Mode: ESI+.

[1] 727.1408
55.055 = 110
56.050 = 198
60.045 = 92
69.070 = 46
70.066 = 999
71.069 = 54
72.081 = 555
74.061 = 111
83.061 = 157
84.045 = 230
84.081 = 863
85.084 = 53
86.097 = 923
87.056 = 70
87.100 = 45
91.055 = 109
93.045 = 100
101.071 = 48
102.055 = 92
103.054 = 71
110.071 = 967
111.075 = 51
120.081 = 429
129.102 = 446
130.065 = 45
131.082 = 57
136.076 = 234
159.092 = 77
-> Fragments with one fitting formula: 159.092 C10H11N2+, 131.082 C5H11N2O2+, 120.081 C8H10N+, 110.071 C5H8N3+, 103.054 C8H7+, 102.055 C4H8NO2+, 93.045 C5H5N2+, 91.055 C7H7+, 87.056 C3H7N2O+, 86.097 C5H12N+, 84.081 C5H10N+, 84.045 C4H6NO+, 83.061 C4H7N2+, 74.061 C3H8NO+, 72.081 C4H10N+, 70.066 C4H8N+, 60.045 C2H6NO+, 56.050 C3H6N+, 55.055 C4H7+. Possible markers: 120.081 (phenylalanine immonium), 110.071 (histidine immonium), 86.097 (leucine or isoleucine immonium). Elutes at 6.1 min.

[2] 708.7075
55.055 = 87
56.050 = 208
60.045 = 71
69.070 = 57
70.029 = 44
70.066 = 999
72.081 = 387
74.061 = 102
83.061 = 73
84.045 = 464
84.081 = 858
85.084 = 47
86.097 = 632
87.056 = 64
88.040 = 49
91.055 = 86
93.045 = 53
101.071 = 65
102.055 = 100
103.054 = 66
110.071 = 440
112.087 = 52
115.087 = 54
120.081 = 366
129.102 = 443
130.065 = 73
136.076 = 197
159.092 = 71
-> Fragments with one fitting formula: 159.092 C10H11N2+, 130.065 C9H8N+, 120.081 C8H10N+, 115.087 C5H11N2O+, 112.087 C5H10N3+, 110.071 C5H8N3+, 103.054 C8H7+, 102.055 C4H8NO2+, 101.071 C4H9N2O+, 93.045 C5H5N2+, 91.055 C7H7+, 87.056 C3H7N2O+, 86.097 C5H12N+, 84.081 C5H10N+, 84.045 C4H6NO+, 83.061 C4H7N2+, 74.061 C3H8NO+, 72.081 C4H10N+, 70.066 C4H8N+, 69.070 C5H9+, 60.045 C2H6NO+, 56.050 C3H6N+, 55.055 C4H7+. Possible markers: 120.081 (phenylalanine immonium), 110.071 (histidine immonium), 86.097 (leucine or isoleucine immonium). Elutes at 6.1 min.

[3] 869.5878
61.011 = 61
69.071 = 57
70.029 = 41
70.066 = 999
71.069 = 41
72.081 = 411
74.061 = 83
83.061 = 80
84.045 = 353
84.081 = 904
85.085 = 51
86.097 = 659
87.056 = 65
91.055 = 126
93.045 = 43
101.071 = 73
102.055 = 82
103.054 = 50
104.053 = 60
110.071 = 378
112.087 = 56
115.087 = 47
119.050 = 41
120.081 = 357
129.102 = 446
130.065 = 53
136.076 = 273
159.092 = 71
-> Fragments with one fitting formula: 159.092 C10H11N2+, 130.065 C9H8N+, 120.081 C8H10N+, 112.087 C5H10N3+, 110.071 C5H8N3+, 103.054 C8H7+, 102.055 C4H8NO2+, 101.071 C4H9N2O+, 91.055 C7H7+, 87.056 C3H7N2O+, 86.097 C5H12N+, 84.081 C5H10N+, 84.045 C4H6NO+, 83.061 C4H7N2+, 74.061 C3H8NO+, 72.081 C4H10N+, 70.066 C4H8N+, 69.071 C5H9+. Possible markers: 120.081 (phenylalanine immonium), 110.071 (histidine immonium), 86.097 (leucine or isoleucine immonium). Elutes at 6.1 min.

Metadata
Organism or sample type: Golden Syrian hamster
Acquired on: Q Exactive Plus
Health: uninfected
Method: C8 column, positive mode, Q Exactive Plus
Treatment: no antibiotics
Material: liver
Study: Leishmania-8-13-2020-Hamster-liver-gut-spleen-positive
